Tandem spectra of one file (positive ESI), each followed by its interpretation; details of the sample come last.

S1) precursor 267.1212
[81.0706,54%] = C6H9+ (C8H10O5 lost);
[87.0448,34%] = C4H7O2+ (C10H12O3 lost);
[89.0604,44%] = C4H9O2+ (C10H10O3 lost);
[99.0811,100%] = C6H11O+ (C8H8O4 lost);
[143.1069,72%] = C8H15O2+ (C6H4O3 lost);
[161.0966,19%] = C11H13O+ (C3H6O4 lost);
[187.1330,14%];
[203.1066,16%] = C13H15O2+ (CH2O2 + H2O lost);
[249.1097,14%];
[267.1204,31%]
-> Best ion formula, uncertain: C14H19O5+. A better scan would help confirm this. Estimated probability 0.75. Retention time: 181 s.

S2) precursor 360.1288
[205.0859,33%] = C12H13O3+ (C3H9NO6 lost);
[219.1021,33%] = C13H15O3+ (C2H7NO6 lost);
[261.1129,39%];
[279.0888,44%] = C14H15O6+ (CH7NO3 lost);
[279.1214,51%];
[297.0977,44%] = C14H17O7+ (CH5NO2 lost);
[307.0822,43%] = C15H15O7+ (2 H2O + NH3 lost);
[307.1185,88%];
[325.0923,66%] = C15H17O8+ (H2O + NH3 lost);
[325.1291,100%]
-> Ion C15H22NO9+, likely [M+NH4]+ of C15H18O9; structure open. Estimated probability 0.93. Retention time: 179 s.

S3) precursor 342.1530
[82.0659,15%];
[103.0396,23%] = C4H7O3+;
[117.0551,100%] = C5H9O3+;
[128.0710,17%];
[247.0968,16%] = C14H15O4+ (C2H9NO3 lost);
[261.1131,21%] = C15H17O4+ (CH7NO3 lost);
[289.1080,17%] = C16H17O5+ (2 H2O + NH3 lost);
[307.0824,15%];
[307.1187,47%] = C16H19O6+ (H2O + NH3 lost);
[325.1292,23%] = C16H21O7+ (NH3 lost)
-> Best ion formula, uncertain: C16H24NO7+. Estimated probability 0.75. Retention time: 186 s.

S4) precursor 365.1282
[227.1085,13%] = C15H15O2+ (C3H7ClN2O2 lost);
[287.0986,15%];
[301.1136,19%];
[315.0992,17%];
[333.1086,27%];
[333.1479,17%];
[347.1254,35%];
[347.1595,42%];
[347.2726,14%];
[365.1286,100%] = C18H22ClN2O4+ precursor
-> Best ion formula, uncertain: C18H22ClN2O4+. A better scan would help confirm this. Estimated probability 0.69. Retention time: 178 s.
Chance of each structure for C18H21ClN2O4 [M+H]+: COCC1CCCN1C(=O)c1onc(-c2ccc(Cl)cc2)c1C(C)O, p=24% | COCC1CCCN1C(=O)c1c(-c2ccc(Cl)cc2)noc1C(C)O, p=18% | other, p=58%

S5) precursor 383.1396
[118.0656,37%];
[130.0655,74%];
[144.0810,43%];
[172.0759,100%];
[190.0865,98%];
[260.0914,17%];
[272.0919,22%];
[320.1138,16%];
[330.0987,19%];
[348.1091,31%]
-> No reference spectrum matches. No formula scored well. Fragments with one fitting formula: 144.0810 C10H10N+, 130.0655 C9H8N+, 118.0656 C8H8N+. Retention time: 179 s.

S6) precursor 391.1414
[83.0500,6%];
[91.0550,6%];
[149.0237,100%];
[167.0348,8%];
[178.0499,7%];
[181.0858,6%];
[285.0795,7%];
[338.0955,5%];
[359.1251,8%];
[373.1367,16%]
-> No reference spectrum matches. Tentative formulas, best first: C19H24N2O5P+, score 0.10. Fragments with one fitting formula: 91.0550 C7H7+, 83.0500 C5H7O+. Retention time: 182 s.

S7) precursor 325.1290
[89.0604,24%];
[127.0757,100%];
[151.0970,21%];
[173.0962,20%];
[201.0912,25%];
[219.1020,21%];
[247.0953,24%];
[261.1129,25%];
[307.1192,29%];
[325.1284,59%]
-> Reads as calcium adduct ion (CaC13H26O5Na+). Estimated probability 0.60. Retention time: 184 s.

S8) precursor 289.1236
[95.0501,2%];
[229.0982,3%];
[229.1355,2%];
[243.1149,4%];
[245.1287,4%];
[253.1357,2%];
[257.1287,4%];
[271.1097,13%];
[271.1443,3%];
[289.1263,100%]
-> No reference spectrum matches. No formula scored well. Fragments with one fitting formula: 95.0501 C6H7O+. Retention time: 172 s.

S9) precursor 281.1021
[147.0808,50%] = C10H11O+ (C4H6O5 lost);
[175.0757,77%] = C11H11O2+ (C3H6O4 lost);
[203.0696,61%];
[217.1221,61%];
[221.0799,61%];
[235.0964,54%] = C13H15O4+ (CH2O2 lost);
[245.1172,49%];
[263.0930,65%] = C14H15O5+ (H2O lost);
[263.1291,96%];
[281.1028,100%] = C14H17O6+ precursor
-> Ion formula C14H17O6+; adduct and structure open. Estimated probability 0.94. Retention time: 190 s.

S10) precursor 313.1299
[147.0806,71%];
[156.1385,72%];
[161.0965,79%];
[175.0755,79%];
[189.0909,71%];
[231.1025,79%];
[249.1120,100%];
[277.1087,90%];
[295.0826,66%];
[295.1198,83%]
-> Reads as calcium adduct ion (CaC12H26O5Na+). Estimated probability 0.56. Retention time: 178 s.

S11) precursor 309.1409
[84.0451,54%] = C4H6NO+;
[95.0611,40%] = C5H7N2+;
[102.0555,64%] = C4H8NO2+;
[120.0813,73%] = C8H10N+ (C5H12NNaO5 lost);
[144.0655,41%] = C6H10NO3+ (C7H12NNaO2 lost);
[172.0605,45%] = C7H10NO4+ (C6H12NNaO lost);
[291.0923,32%];
[291.1316,32%] = C13H20N2NaO4+ (H2O lost);
[291.1709,27%];
[309.1430,100%] = C13H22N2NaO5+ precursor
-> Best ion formula, uncertain: C13H22N2NaO5+. A better scan would help confirm this. Estimated probability 0.56. Retention time: 174 s.

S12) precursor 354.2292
[120.0813,9%] = C8H10N+;
[132.0660,23%] = C5H10NO3+;
[273.1123,10%];
[318.2065,30%] = C19H28NO3+ (2 H2O lost);
[319.0815,14%];
[319.1190,24%];
[336.2171,68%] = C19H30NO4+ (H2O lost);
[337.0934,9%];
[337.1312,12%];
[354.2287,100%] = C19H32NO5+ precursor
-> Ion C19H32NO5+, likely [M+H]+ of C19H31NO5; structure open. A better scan would help confirm this. Estimated probability 0.73. Retention time: 177 s.

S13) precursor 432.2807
[87.0448,6%] = C4H7O2+;
[89.0604,100%] = C4H9O2+;
[133.0863,67%] = C6H13O3+;
[177.1124,18%] = C8H17O4+;
[221.1386,4%];
[415.2543,18%] = C18H39O10+ (NH3 lost)
-> Likely Nonaethylene glycol, OCCOCCOCCOCCOCCOCCOCCOCCOCCO (C18H38O10, [M+NH4]+). Class: Organooxygen compounds. Estimated probability 0.88. Retention time: 182 s.
Chance of each structure for C18H38O10 [M+NH4]+: Nonaethylene glycol, OCCOCCOCCOCCOCCOCCOCCOCCOCCO, p=88% | other, p=12%

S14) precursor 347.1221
[255.0775,20%] = C14H11N2O3+ (C3H8O3 lost);
[269.0927,20%] = C15H13N2O3+ (C2H6O3 lost);
[287.1027,17%] = C15H15N2O4+ (C2H4O2 lost);
[297.0896,17%] = C16H13N2O4+ (CH6O2 lost);
[312.1162,12%];
[315.0984,19%] = C16H15N2O5+ (CH4O lost);
[315.1353,12%];
[329.1132,96%] = C17H17N2O5+ (H2O lost);
[329.1488,13%];
[347.1236,100%] = C17H19N2O6+ precursor
-> Best ion formula, uncertain: C17H19N2O6+. Estimated probability 0.71. Retention time: 177 s.

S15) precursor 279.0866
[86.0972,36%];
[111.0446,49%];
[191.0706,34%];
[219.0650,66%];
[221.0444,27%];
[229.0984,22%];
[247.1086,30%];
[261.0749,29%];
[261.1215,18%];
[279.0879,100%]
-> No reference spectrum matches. No formula scored well. Fragments with one fitting formula: 86.0972 C5H12N+. Retention time: 173 s.

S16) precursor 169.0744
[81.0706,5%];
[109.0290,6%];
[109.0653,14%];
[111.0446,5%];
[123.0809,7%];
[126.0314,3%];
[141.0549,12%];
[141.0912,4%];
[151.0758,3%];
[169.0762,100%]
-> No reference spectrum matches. No formula scored well. Retention time: 175 s.

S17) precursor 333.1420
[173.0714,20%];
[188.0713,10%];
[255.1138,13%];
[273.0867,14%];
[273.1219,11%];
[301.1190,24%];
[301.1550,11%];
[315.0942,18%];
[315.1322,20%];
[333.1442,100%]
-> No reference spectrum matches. Tentative formulas, best first: C15H22N2NaO5+, score 0.25. Precursor loses H2O to 315.1322, C2H4O2 to 273.1219. Retention time: 178 s.

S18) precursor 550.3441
[87.0448,12%] = C4H7O2+;
[89.0604,100%] = C4H9O2+;
[101.0603,16%] = C5H9O2+;
[133.0863,84%] = C6H13O3+;
[145.0862,13%] = C7H13O3+;
[177.1124,21%] = C8H17O4+;
[189.1125,4%] = C9H17O4+;
[195.1235,3%];
[239.1489,4%] = C10H23O6+;
[533.3177,14%] = C23H49O13+ (NH3 lost)
-> [M+NH4]+ of C23H48O13; a weak lead is OCCOCCOCCOCC(COCCOCCO)(COCCOCCO)COCCOCCO or something close to it. Estimated probability 0.52. Retention time: 184 s.

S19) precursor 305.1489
[84.0814,3%] = C5H10N+;
[219.1129,5%] = C12H15N2O2+ (C4H6O2 lost);
[229.1339,13%] = C14H17N2O+ (C2H4O3 lost);
[231.1142,5%] = C13H15N2O2+ (C3H6O2 lost);
[245.0941,6%] = C13H13N2O3+ (C3H8O lost);
[245.1289,3%] = C14H17N2O2+ (C2H4O2 lost);
[273.1243,5%] = C15H17N2O3+ (CH4O lost);
[287.1017,6%];
[287.1350,5%];
[305.1500,100%] = C16H21N2O4+ precursor
-> Ion C16H21N2O4+, likely [M+H]+ of C16H20N2O4; structure open. Estimated probability 0.80. Retention time: 173 s.

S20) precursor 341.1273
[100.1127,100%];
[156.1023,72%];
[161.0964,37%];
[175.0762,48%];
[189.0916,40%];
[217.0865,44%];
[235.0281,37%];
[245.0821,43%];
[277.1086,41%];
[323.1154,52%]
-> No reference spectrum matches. No formula scored well. Fragments with one fitting formula: 100.1127 C6H14N+. Retention time: 172 s.

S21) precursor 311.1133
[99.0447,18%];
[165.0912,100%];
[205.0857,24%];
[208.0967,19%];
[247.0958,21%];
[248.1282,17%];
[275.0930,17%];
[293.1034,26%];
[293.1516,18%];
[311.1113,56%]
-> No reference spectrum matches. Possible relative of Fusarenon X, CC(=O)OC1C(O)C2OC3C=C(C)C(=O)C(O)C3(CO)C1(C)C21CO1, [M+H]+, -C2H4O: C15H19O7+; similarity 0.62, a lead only. Tentative formulas, best first: C15H19O7+, score 0.88; C16H15N4O3+, score 0.11. The first would be C15H18O7 as [M+H]+. Assuming C15H19O7+: peaks explained: 293.1034 C15H17O6+, 275.0930 C15H15O5+, 205.0857 C12H13O3+, 165.0912 C10H13O2+, 99.0447 C5H7O2+. Precursor loses H2O to 293.1034, 2 H2O to 275.0930. Retention time: 171 s.

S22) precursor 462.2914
[87.0448,11%] = C4H7O2+;
[89.0604,100%] = C4H9O2+;
[101.0603,18%] = C5H9O2+;
[133.0862,88%] = C6H13O3+;
[145.0862,19%] = C7H13O3+;
[177.1124,16%] = C8H17O4+;
[189.1123,6%] = C9H17O4+;
[195.1230,6%] = C8H19O5+;
[239.1490,4%] = C10H23O6+;
[445.2648,27%] = C19H41O11+ (NH3 lost)
-> [M+NH4]+ of C19H40O11; a weak lead is OCCOCCOCCOCCOCCOCCOCCOCCOCCOCO or something close to it. Estimated probability 0.51. Retention time: 176 s.
Chance of each structure for C19H40O11 [M+NH4]+: OCCOCCOCCOCCOCCOCCOCCOCCOCC(O)CO (in silico), p=8% | OCCOCCOCCOCCOCCOCCOCCOCCOCCOCO, p=3% | other, p=89%

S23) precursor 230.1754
[84.0815,4%] = C5H10N+ tetrahydropyridinium (piperidine type);
[112.1125,29%] = C7H14N+ (C5H10O3 lost);
[130.1229,35%] = C7H16NO+ (C5H8O2 lost);
[174.1127,100%] = C8H16NO3+ (C4H8 lost);
[230.1754,36%] = C12H24NO3+ precursor
-> Likely Icaridin, CCC(C)OC(=O)N1CCCCC1CCO (C12H23NO3, [M+H]+). Class: Piperidines. Estimated probability 0.81. Retention time: 188 s.
Chance of each structure for C12H23NO3 [M+H]+: Icaridin, CCC(C)OC(=O)N1CCCCC1CCO, p=81% | other, p=19%

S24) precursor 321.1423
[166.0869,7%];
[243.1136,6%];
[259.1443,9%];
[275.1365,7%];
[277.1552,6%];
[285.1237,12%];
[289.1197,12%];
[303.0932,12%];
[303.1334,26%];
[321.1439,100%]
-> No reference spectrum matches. No formula scored well. Precursor loses H2O to 303.1334, CH2O2 to 275.1365. Retention time: 174 s.

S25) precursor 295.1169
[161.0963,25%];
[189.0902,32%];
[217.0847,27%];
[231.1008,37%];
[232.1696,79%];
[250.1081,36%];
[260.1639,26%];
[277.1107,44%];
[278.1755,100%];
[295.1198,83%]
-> Best ion formula, uncertain: C15H19O6+. Retention time: 180 s.

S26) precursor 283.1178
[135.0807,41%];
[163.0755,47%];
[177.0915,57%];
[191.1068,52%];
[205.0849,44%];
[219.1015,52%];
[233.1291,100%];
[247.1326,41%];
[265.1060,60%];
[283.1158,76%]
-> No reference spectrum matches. No formula scored well. Precursor loses CH2O2 + H2O to 219.1015. Retention time: 186 s.

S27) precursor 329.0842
[89.0605,7%] = C4H9O2+;
[117.0551,19%] = C5H9O3+;
[118.0584,12%];
[185.0426,4%] = C6H10NaO5+ (C6H8O4 lost);
[239.0531,7%] = C9H12NaO6+ (C3H6O3 lost);
[244.1919,3%];
[257.0633,7%] = C9H14NaO7+ (C3H4O2 lost);
[293.1012,3%];
[311.1089,3%];
[329.0844,100%] = C12H18NaO9+ precursor
-> Ion C12H18NaO9+, likely [M+Na]+ of C12H18O9; structure open. Estimated probability 0.76. Retention time: 181 s.
Chance of each structure for C12H18O9 [M+Na]+: CC(O)C(=O)OC(C)C(=O)OC(C)C(=O)OC(C)C(=O)O, p=26% | CC(OC(=O)C(C)OC(C)C(=O)OC(C)C(=O)O)C(=O)O, p=4% | C=CC(=O)OOCC(O)COCC(O)COOC(=O)C=C, p=4% | other, p=66%

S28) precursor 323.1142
[141.0658,23%];
[152.0710,27%];
[189.0912,32%] = C12H13O2+ (C4H6O5 lost);
[217.0838,24%];
[245.0822,25%] = C14H13O4+ (C2H6O3 lost);
[259.0950,26%];
[291.1340,35%];
[305.1089,46%];
[305.1469,23%];
[323.1141,100%] = C16H19O7+ precursor
-> Best ion formula, uncertain: C16H19O7+. A better scan would help confirm this. Estimated probability 0.76. Retention time: 179 s.

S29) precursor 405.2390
[91.0551,3%] = C7H7+;
[100.0399,14%] = C4H6NO2+;
[110.0971,2%] = C7H12N+;
[128.1075,8%] = C7H14NO+;
[133.1015,31%] = C10H13+;
[179.1073,3%] = C11H15O2+;
[190.1594,5%] = C13H20N+;
[208.1700,11%] = C13H22NO+ (C9H11NO4 lost);
[387.2289,3%] = C22H31N2O4+ (H2O lost);
[405.2397,100%] = C22H33N2O5+ precursor
-> Best ion formula, uncertain: C22H33N2O5+. Estimated probability 0.65. Retention time: 183 s.

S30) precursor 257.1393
[105.0704,18%] = C8H9+ (C5H12O5 lost);
[133.0651,56%] = C9H9O+ (C4H12O4 lost);
[137.0600,100%] = C8H9O2+ (C5H12O3 lost);
[151.0755,6%] = C9H11O2+ (C4H10O3 lost);
[163.0756,7%] = C10H11O2+ (C3H10O3 lost);
[165.0913,34%] = C10H13O2+ (C3H8O3 lost);
[175.0761,5%] = C11H11O2+ (C2H10O3 lost);
[179.0706,7%] = C10H11O3+ (C3H10O2 lost);
[183.1021,6%] = C10H15O3+ (C3H6O2 lost);
[221.1170,6%] = C13H17O3+ (2 H2O lost)
-> [M+H]+ of C13H20O5; best candidate, uncertain: 2-[4-(3-Hydroxypropyl)-2-methoxyphenoxy]-1,3-propanediol, COc1cc(CCCO)ccc1OC(CO)CO. Estimated probability 0.63. Retention time: 183 s.
Chance of each structure for C13H20O5 [M+H]+: 2-[4-(3-Hydroxypropyl)-2-methoxyphenoxy]-1,3-propanediol, COc1cc(CCCO)ccc1OC(CO)CO, p=63% | other, p=37%

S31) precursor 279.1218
[173.0968,18%] = C12H13O+ (C3H6O4 lost);
[187.1117,14%] = C13H15O+ (C2H4O4 lost);
[191.0699,18%];
[191.1060,15%];
[215.1052,15%];
[219.0775,18%];
[233.1196,15%] = C14H17O3+ (CH2O2 lost);
[233.1729,46%];
[261.1181,22%];
[279.1235,100%] = C15H19O5+ precursor
-> Ion C15H19O5+, likely [M+H]+ of C15H18O5; structure open. Estimated probability 0.76. Retention time: 183 s.

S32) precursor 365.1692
[146.0604,8%] = C9H8NO+;
[287.1367,6%];
[315.0968,7%];
[315.1352,10%] = C17H19N2O4+ (CH6O2 lost);
[333.1083,10%];
[333.1382,9%];
[347.1216,13%];
[347.1611,61%] = C18H23N2O5+ (H2O lost);
[347.2705,7%];
[365.1719,100%] = C18H25N2O6+ precursor
-> Best ion formula, uncertain: C18H25N2O6+. A better scan would help confirm this. Estimated probability 0.70. Retention time: 173 s.

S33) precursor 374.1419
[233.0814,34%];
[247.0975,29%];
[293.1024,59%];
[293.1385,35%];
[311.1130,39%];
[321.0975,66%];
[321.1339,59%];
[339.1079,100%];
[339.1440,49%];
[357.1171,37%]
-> Reads as calcium adduct ion (CaC16H29NO4Cl+). Estimated probability 0.71. Retention time: 179 s.

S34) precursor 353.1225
[150.0551,32%];
[201.0915,26%] = C13H13O2+ (C4H8O6 lost);
[229.0851,28%];
[247.0945,26%];
[289.1105,27%];
[307.1206,26%] = C16H19O6+ (CH2O2 lost);
[321.1139,27%];
[321.1467,25%];
[335.1201,51%];
[353.1247,100%] = C17H21O8+ precursor
-> Best ion formula, uncertain: C17H21O8+. Estimated probability 0.63. Retention time: 184 s.

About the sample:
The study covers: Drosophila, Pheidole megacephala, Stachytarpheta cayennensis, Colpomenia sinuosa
Mass spectrometer: Q Exactive
Method: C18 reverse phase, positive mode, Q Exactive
Latitude and longitude as deposited: 21.63 N, 158.04 W
Material: seawater dissolved organic matter
Extract: methanol (100%)
Study: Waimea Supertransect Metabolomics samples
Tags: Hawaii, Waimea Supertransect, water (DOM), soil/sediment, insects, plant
